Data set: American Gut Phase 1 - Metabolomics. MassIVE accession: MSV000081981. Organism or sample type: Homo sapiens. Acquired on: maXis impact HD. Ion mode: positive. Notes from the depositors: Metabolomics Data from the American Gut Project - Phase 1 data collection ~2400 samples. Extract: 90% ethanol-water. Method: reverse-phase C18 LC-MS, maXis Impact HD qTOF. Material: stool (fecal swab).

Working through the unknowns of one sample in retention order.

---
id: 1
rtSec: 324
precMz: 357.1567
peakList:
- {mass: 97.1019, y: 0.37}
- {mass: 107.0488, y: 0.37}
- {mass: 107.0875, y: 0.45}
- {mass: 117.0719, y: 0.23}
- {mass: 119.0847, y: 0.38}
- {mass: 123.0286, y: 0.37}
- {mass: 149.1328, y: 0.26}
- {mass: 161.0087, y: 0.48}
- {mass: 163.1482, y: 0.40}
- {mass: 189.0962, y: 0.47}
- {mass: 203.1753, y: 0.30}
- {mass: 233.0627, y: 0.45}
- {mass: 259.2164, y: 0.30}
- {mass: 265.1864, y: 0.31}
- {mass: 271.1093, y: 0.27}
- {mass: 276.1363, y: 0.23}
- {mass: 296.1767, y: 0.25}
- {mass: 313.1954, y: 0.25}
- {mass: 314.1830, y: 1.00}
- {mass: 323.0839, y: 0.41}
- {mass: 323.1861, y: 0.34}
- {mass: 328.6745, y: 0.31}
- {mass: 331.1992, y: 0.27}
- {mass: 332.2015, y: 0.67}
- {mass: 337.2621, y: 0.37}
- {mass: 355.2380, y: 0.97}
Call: Low-mass fragments fit 163.1482 C12H19+, 119.0847 C9H11+, 97.1019 C7H13+. Formula: undetermined. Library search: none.

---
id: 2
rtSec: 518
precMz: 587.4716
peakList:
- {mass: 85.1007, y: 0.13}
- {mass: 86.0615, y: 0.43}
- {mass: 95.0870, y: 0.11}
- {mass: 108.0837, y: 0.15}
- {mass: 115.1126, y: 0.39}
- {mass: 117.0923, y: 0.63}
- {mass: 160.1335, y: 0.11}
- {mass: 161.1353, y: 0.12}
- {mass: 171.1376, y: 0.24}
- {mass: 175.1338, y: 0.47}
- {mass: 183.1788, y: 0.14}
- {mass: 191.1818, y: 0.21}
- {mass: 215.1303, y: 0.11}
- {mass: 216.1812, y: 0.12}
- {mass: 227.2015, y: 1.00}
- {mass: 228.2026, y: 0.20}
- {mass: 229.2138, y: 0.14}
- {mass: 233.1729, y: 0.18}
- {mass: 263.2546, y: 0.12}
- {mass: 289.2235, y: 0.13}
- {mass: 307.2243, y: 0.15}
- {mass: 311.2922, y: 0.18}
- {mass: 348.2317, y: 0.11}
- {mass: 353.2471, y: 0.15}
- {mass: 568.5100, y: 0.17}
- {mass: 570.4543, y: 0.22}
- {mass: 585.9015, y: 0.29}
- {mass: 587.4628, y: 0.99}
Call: Low-mass fragments fit 160.1335 C8H18NO2+, 85.1007 C6H13+. Formula: undetermined. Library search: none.

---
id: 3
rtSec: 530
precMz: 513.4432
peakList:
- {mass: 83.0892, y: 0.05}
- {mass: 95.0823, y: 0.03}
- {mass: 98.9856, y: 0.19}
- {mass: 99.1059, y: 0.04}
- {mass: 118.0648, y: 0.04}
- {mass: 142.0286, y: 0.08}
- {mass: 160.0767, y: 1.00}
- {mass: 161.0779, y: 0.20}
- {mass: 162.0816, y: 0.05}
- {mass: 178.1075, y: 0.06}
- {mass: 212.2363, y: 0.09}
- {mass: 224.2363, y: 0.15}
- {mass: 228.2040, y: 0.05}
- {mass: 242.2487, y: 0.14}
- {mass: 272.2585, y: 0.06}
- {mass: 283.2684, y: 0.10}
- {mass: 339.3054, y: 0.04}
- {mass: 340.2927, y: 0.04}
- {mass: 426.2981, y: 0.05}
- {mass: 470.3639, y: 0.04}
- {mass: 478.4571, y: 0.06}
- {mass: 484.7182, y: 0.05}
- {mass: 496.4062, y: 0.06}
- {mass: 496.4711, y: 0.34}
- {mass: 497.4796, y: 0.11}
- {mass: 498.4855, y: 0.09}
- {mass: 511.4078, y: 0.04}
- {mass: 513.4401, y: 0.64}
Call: Ion formula probably C33H57N2O2+.

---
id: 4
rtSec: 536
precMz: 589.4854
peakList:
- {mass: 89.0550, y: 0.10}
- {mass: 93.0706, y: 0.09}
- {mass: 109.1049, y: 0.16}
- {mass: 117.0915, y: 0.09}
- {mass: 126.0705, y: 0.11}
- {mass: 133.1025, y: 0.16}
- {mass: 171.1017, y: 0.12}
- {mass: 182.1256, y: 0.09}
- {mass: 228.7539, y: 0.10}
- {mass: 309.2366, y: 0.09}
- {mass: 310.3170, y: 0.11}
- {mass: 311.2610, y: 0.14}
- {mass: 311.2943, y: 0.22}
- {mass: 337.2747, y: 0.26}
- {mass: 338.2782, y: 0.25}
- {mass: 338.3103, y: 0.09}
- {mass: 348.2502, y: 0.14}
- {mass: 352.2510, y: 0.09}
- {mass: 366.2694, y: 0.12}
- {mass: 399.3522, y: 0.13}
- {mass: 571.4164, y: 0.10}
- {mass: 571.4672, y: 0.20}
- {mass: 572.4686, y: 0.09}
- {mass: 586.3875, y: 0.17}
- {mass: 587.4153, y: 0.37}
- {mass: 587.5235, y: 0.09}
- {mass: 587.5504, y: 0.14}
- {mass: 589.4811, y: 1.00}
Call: Low-mass fragments fit 171.1017 C9H15O3+, 117.0915 C6H13O2+, 93.0706 C7H9+. Formula: undetermined. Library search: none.
